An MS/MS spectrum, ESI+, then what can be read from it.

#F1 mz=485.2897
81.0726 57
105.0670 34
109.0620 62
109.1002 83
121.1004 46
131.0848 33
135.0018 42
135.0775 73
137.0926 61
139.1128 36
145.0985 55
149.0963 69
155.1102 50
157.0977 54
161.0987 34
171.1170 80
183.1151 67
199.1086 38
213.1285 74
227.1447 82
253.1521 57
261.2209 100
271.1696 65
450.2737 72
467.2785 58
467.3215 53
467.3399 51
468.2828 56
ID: Tentative composition C29H41O6+. tR 388 s.

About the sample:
Source given for the study: eudicotyledons
MS platform: Maxis II q-TOF
Preparation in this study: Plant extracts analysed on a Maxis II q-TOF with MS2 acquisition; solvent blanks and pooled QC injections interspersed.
Dataset: Various plant parts
Repository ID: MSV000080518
